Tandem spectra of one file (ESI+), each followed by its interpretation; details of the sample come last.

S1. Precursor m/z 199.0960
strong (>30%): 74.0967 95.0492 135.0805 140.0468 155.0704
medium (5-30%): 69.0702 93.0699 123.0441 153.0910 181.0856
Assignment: Likely formula C10H14O4 ([M+H]+, ion C10H15O4+). Confidence 0.79. RT = 29 s.
Fragment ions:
  69.0702 C5H9+
  93.0699 C7H9+
  95.0492 C6H7O+
  123.0441 C7H7O2+
  135.0805 C9H11O+
  140.0468 C7H8O3+•
  153.0910 C9H13O2+
  155.0704 C8H11O3+
  181.0856 C10H13O3+

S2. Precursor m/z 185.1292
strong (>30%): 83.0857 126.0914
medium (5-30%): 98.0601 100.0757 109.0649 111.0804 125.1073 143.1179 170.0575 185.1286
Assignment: Likely formula C9H16N2O2 ([M+H]+, ion C9H17N2O2+). Confidence 0.81. RT = 25 s.
Ranked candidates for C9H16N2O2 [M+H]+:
  N-[3-(2-oxopyrrolidin-1-yl)propyl]acetamide, CC(=O)NCCCN1CCCC1=O 0.36
  none of these 0.64
Fragment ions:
  83.0857 C6H11+
  98.0601 C5H8NO+
  100.0757 C5H10NO+
  109.0649 C7H9O+
  111.0804 C7H11O+
  125.1073 C7H13N2+
  126.0914 C7H12NO+
  143.1179 C7H15N2O+
  185.1286 C9H17N2O2+ (precursor)

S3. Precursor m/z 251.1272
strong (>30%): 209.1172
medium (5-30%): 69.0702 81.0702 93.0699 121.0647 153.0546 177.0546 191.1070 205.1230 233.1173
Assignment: Probably not a sample metabolite as such: magnesium adduct ion, MgC14H17N3+. Confidence 0.52. RT = 10 s

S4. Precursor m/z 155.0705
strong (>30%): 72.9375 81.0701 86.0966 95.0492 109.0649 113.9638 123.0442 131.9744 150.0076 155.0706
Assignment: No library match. No confident formula. Precursor loses CH4O to 123.0442, CH2O2 to 109.0649, C2H4O2 to 95.0492, C2H2O3 to 81.0701. Fragments with one fitting formula: 81.0701 C6H9+. RT = 57 s

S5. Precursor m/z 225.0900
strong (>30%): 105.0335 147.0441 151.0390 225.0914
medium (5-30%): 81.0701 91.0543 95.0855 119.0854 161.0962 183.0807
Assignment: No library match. No confident formula. Precursor loses C2H2O to 183.0807, C6H6 to 147.0441. Fragments with one fitting formula: 119.0854 C9H11+, 95.0855 C7H11+, 91.0543 C7H7+, 81.0701 C6H9+. RT = 6 s

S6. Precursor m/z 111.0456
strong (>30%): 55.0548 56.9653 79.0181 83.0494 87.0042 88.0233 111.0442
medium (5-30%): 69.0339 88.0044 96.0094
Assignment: Composition C6H7O2+; not identified further. RT = 45 s

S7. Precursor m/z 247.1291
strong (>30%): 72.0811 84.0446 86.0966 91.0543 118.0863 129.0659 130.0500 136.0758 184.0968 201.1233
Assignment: [M+H]+ of C10H18N2O5; a weak lead is gamma-glutamylvaline, CC(C)C(NC(=O)CCC(N)C(=O)O)C(=O)O or something close to it. Class: Carboxylic acids and derivatives. Confidence 0.50. RT = 33 s.
Ranked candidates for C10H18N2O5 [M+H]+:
  gamma-glutamylvaline, CC(C)C(NC(=O)CCC(N)C(=O)O)C(=O)O 0.26
  2-amino-5-[[(1S)-1-carboxybutyl]amino]-5-oxopentanoic acid, CCCC(NC(=O)CCC(N)C(=O)O)C(=O)O 0.06
  none of these 0.68
Fragment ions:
  72.0811 C4H10N+
  84.0446 C4H6NO+
  86.0966 C5H12N+
  91.0543 C7H7+
  118.0863 C5H12NO2+
  129.0659 C5H9N2O2+
  130.0500 C5H8NO3+
  136.0758 C8H10NO+
  184.0968 C9H14NO3+
  201.1233 C9H17N2O3+

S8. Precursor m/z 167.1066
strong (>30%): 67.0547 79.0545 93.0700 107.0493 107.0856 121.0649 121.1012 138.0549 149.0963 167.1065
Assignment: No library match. No confident formula. Precursor loses H2O to 149.0963, CH2O2 to 121.1012, C2H6O to 121.0649, C2H4O2 to 107.0856. Fragments with one fitting formula: 149.0963 C10H13O+, 121.1012 C9H13+, 107.0856 C8H11+, 93.0700 C7H9+, 79.0545 C6H7+, 67.0547 C5H7+. RT = 9 s

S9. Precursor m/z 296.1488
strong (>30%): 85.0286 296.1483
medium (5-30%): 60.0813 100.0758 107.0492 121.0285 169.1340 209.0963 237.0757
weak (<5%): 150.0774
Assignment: Likely formula C15H21NO5 ([M+H]+, ion C15H22NO5+). Confidence 0.83. RT = 57 s.
Ranked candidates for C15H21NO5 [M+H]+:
  4-hydroxyphenylacetoylcarnitine, C[N+](C)(C)CC(CC(=O)[O-])OC(=O)Cc1ccc(O)cc1 0.25
  none of these 0.75
Fragment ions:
  60.0813 C3H10N+
  85.0286 C4H5O2+
  100.0758 C5H10NO+
  107.0492 C7H7O+
  121.0285 C7H5O2+
  237.0757 C12H13O5+
  296.1483 C15H22NO5+ (precursor)

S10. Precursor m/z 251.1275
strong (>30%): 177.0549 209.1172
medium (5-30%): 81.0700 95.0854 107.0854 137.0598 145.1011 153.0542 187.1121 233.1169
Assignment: Probably not a sample metabolite as such: magnesium adduct ion, MgC14H17N3+. Confidence 0.52. RT = 31 s

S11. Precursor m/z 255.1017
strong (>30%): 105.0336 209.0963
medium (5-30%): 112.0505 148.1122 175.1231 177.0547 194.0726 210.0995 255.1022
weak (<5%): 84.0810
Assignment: [M+H]+ of C16H14O3; probably Ketoprofen, CC(C(=O)O)c1cccc(C(=O)c2ccccc2)c1 or a near isomer. Confidence 0.89. RT = 55 s.
Ranked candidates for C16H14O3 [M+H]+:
  Ketoprofen, CC(C(=O)O)c1cccc(C(=O)c2ccccc2)c1 0.49
  1-(4-benzoylphenyl)-2-hydroxypropan-1-one, CC(O)C(=O)c1ccc(C(=O)c2ccccc2)cc1 0.09
  none of these 0.42
Fragment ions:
  105.0336 C7H5O+
  177.0547 C10H9O3+
  209.0963 C15H13O+
  255.1022 C16H15O3+ (precursor)

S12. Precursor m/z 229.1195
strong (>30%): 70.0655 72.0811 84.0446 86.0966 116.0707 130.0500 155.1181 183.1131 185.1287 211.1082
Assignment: Likely formula C10H16N2O4 ([M+H]+, ion C10H17N2O4+). This scan alone may not settle the call. Confidence 0.76. RT = 50 s.
Fragment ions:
  70.0655 C4H8N+
  72.0811 C4H10N+
  84.0446 C4H6NO+
  86.0966 C5H12N+
  116.0707 C5H10NO2+
  130.0500 C5H8NO3+
  155.1181 C8H15N2O+
  183.1131 C9H15N2O2+
  185.1287 C9H17N2O2+
  211.1082 C10H15N2O3+

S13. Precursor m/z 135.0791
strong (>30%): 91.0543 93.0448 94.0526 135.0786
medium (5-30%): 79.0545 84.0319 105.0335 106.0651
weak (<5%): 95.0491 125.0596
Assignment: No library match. No confident formula. Fragments with one fitting formula: 106.0651 C7H8N+, 93.0448 C5H5N2+, 91.0543 C7H7+, 79.0545 C6H7+. Often a marker: 91.0543 (benzyl or tropylium); isomers are possible. RT = 19 s

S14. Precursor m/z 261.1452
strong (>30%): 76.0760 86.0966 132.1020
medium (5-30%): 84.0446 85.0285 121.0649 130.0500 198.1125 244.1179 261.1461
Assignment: [M+H]+ of C11H20N2O5; a weak lead is gamma-Glutamylleucine, CC(C)CC(NC(=O)CCC(N)C(=O)O)C(=O)O or something close to it. Class: Carboxylic acids and derivatives. Confidence 0.54. RT = 46 s.
Ranked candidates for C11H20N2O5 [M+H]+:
  gamma-Glutamylleucine, CC(C)CC(NC(=O)CCC(N)C(=O)O)C(=O)O 0.54
  gamma-Glu-Ile, CCC(C)C(NC(=O)CCC(N)C(=O)O)C(=O)O 0.14
  2-[[(4S)-4-amino-4-carboxybutanoyl]amino]hexanoic acid, CCCCC(NC(=O)CCC(N)C(=O)O)C(=O)O 0.04
  none of these 0.28
Fragment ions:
  76.0760 C3H10NO+
  84.0446 C4H6NO+
  85.0285 C4H5O2+
  86.0966 C5H12N+
  121.0649 C8H9O+
  130.0500 C5H8NO3+
  132.1020 C6H14NO2+
  198.1125 C10H16NO3+
  244.1179 C11H18NO5+
  261.1461 C11H21N2O5+ (precursor)

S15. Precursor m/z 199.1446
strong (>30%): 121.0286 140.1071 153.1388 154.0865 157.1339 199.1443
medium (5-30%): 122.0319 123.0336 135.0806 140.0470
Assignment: Likely formula C10H18N2O2 ([M+H]+, ion C10H19N2O2+). Confidence 0.75. RT = 65 s.
Fragment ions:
  135.0806 C9H11O+
  140.1071 C8H14NO+
  153.1388 C9H17N2+
  154.0865 C8H12NO2+
  157.1339 C8H17N2O+
  199.1443 C10H19N2O2+ (precursor)

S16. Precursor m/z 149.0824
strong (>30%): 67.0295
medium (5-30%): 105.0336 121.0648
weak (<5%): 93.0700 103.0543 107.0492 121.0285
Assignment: Ion formula probably C7H9N4+. This ion alone may not settle the call. Confidence 0.56. RT = 21 s.
Fragment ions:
  67.0295 C3H3N2+

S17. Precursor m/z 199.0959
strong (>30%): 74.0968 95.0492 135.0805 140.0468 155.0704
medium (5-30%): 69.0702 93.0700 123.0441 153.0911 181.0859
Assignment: Likely formula C10H14O4 ([M+H]+, ion C10H15O4+). Confidence 0.79. RT = 18 s.
Fragment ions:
  69.0702 C5H9+
  93.0700 C7H9+
  95.0492 C6H7O+
  123.0441 C7H7O2+
  135.0805 C9H11O+
  140.0468 C7H8O3+•
  153.0911 C9H13O2+
  155.0704 C8H11O3+
  181.0859 C10H13O3+

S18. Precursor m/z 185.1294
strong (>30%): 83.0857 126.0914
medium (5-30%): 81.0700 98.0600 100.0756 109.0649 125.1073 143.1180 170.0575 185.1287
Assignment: Likely formula C9H16N2O2 ([M+H]+, ion C9H17N2O2+). Confidence 0.81. RT = 4 s.
Ranked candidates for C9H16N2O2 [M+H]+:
  N-[3-(2-oxopyrrolidin-1-yl)propyl]acetamide, CC(=O)NCCCN1CCCC1=O 0.36
  none of these 0.64
Fragment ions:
  81.0700 C6H9+
  83.0857 C6H11+
  98.0600 C5H8NO+
  100.0756 C5H10NO+
  109.0649 C7H9O+
  125.1073 C7H13N2+
  126.0914 C7H12NO+
  143.1180 C7H15N2O+
  185.1287 C9H17N2O2+ (precursor)

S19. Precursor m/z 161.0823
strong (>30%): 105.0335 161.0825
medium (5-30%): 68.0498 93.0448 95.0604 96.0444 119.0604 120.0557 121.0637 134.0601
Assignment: Likely formula C8H8N4 ([M+H]+, ion C8H9N4+). RT = 3 s

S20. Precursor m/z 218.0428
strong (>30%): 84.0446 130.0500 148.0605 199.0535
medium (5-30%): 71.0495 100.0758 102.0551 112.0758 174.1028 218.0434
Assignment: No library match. No confident formula. Fragments with one fitting formula: 130.0500 C5H8NO3+, 84.0446 C4H6NO+, 71.0495 C4H7O+. Often a marker: 84.0446 (glutamate or glutamine fragment); isomers are possible. RT = 45 s

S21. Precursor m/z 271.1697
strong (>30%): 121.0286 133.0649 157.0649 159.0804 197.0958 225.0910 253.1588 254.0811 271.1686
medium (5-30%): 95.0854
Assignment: Ion formula probably C18H23O2+. Confidence 0.79. RT = 7 s.
Fragment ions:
  95.0854 C7H11+
  121.0286 C7H5O2+
  133.0649 C9H9O+
  157.0649 C11H9O+
  159.0804 C11H11O+
  197.0958 C14H13O+
  253.1588 C18H21O+
  271.1686 C18H23O2+ (precursor)

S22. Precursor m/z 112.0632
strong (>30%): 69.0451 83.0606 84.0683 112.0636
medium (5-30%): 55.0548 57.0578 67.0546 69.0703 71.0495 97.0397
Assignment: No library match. No confident formula. Precursor loses CO to 84.0683. Fragments with one fitting formula: 97.0397 C4H5N2O+, 83.0606 C4H7N2+, 71.0495 C4H7O+, 69.0451 C3H5N2+, 67.0546 C5H7+, 55.0548 C4H7+. RT = 19 s

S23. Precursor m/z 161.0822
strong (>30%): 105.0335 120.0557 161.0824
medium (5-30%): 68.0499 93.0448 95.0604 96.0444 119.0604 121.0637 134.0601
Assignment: Ion formula probably C8H9N4+. RT = 24 s

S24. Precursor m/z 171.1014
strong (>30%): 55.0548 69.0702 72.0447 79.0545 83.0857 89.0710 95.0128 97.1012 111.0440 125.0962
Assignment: Composition C9H15O3+; not identified further. Confidence 1.00. RT = 9 s.
Ranked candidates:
  Azelaic acid, O=C(O)CCCCCCCC(=O)O as [M+H-H2O]+ 0.23
  3-pentan-3-yloxolane-2,5-dione, CCC(CC)C1CC(=O)OC1=O as [M+H]+ 0.04
  none of these 0.73
Fragment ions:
  55.0548 C4H7+
  69.0702 C5H9+
  79.0545 C6H7+
  83.0857 C6H11+
  97.1012 C7H13+
  111.0440 C6H7O2+
  125.0962 C8H13O+

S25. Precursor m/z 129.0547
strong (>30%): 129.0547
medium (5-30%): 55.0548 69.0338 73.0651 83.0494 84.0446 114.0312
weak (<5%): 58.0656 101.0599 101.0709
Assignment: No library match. No confident formula. Precursor loses CO to 101.0599, CH2O2 to 83.0494, C2H4O2 to 69.0338, C2H2O3 to 55.0548. Fragments with one fitting formula: 101.0599 C5H9O2+, 84.0446 C4H6NO+, 83.0494 C5H7O+, 73.0651 C4H9O+, 69.0338 C4H5O+, 55.0548 C4H7+. Often a marker: 84.0446 (glutamate or glutamine fragment); isomers are possible. RT = 33 s

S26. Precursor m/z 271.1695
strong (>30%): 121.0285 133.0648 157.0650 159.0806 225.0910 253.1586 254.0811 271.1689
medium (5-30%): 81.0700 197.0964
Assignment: [M+H]+ of C18H22O2; a weak lead is Estrone, CC12CCC3c4ccc(O)cc4CCC3C1CCC2=O or something close to it. Confidence 0.65. RT = 18 s.
Ranked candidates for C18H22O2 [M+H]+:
  Estrone, CC12CCC3c4ccc(O)cc4CCC3C1CCC2=O 0.30
  none of these 0.70
Fragment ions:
  81.0700 C6H9+
  121.0285 C7H5O2+
  133.0648 C9H9O+
  157.0650 C11H9O+
  159.0806 C11H11O+
  197.0964 C14H13O+
  253.1586 C18H21O+
  271.1689 C18H23O2+ (precursor)

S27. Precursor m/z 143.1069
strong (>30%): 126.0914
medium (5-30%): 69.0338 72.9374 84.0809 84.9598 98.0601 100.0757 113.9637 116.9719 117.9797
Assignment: Likely formula C8H14O2 ([M+H]+, ion C8H15O2+). Much of the strong signal is not assigned to this ion. RT = 32 s

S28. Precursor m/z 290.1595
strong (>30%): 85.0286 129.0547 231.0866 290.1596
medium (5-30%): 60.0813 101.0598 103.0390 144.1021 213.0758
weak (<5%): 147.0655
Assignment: A weak lead: CAR 6:1;O2, C13H23NO6, [M+H]+. Confidence 0.74. RT = 47 s.
Fragment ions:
  60.0813 C3H10N+
  85.0286 C4H5O2+
  101.0598 C5H9O2+
  103.0390 C4H7O3+
  129.0547 C6H9O3+
  144.1021 C7H14NO2+
  213.0758 C10H13O5+
  231.0866 C10H15O6+
  290.1596 C13H24NO6+ (precursor)

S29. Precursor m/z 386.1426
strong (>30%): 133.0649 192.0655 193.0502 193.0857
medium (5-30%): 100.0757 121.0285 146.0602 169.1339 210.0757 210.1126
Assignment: Ion formula probably C17H24NO9+. Confidence 0.72. RT = 61 s.
Fragment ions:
  121.0285 C7H5O2+
  133.0649 C9H9O+
  192.0655 C10H10NO3+
  193.0502 C10H9O4+
  193.0857 C11H13O3+
  210.0757 C10H12NO4+
  210.1126 C11H16NO3+

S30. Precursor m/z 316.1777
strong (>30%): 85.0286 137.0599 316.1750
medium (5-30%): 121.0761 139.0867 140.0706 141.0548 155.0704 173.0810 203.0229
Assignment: A weak lead: CAR 8:2;O2, C15H25NO6, [M+H]+. Confidence 0.77. RT = 53 s.
Fragment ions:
  85.0286 C4H5O2+
  137.0599 C8H9O2+
  140.0706 C7H10NO2+
  141.0548 C7H9O3+
  155.0704 C8H11O3+
  173.0810 C8H13O4+
  316.1750 C15H26NO6+ (precursor)

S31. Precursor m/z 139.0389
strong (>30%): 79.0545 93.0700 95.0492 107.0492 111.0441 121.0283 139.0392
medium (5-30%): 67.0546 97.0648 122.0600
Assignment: Composition C7H7O3+; not identified further. Confidence 0.99. RT = 29 s.
Fragment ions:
  67.0546 C5H7+
  95.0492 C6H7O+
  111.0441 C6H7O2+
  121.0283 C7H5O2+
  139.0392 C7H7O3+ (precursor)

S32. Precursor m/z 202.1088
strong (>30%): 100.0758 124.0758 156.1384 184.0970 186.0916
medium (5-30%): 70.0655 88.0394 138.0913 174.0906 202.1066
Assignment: Likely formula C9H15NO4 ([M+H]+, ion C9H16NO4+). Confidence 0.72. RT = 32 s.
Fragment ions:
  70.0655 C4H8N+
  88.0394 C3H6NO2+
  100.0758 C5H10NO+
  124.0758 C7H10NO+
  138.0913 C8H12NO+
  184.0970 C9H14NO3+
  202.1066 C9H16NO4+ (precursor)

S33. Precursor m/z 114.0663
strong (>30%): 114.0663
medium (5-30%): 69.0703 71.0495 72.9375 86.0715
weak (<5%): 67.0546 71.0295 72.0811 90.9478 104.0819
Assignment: Ion formula probably C4H8N3O+. This scan alone may not settle the call. RT = 39 s

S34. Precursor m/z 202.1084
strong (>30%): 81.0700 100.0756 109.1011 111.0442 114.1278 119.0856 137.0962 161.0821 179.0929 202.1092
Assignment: Composition C10H12N5+; not identified further. This scan alone may not settle the call. RT = 9 s

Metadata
Species: Homo sapiens
Acquired on: Q Exactive
Method: C18 positive ESI, Q Exactive
Extract: methanol
Clinical group: healthy
Material: urine
Study: Amerindians UrbanizationGradient
Accession: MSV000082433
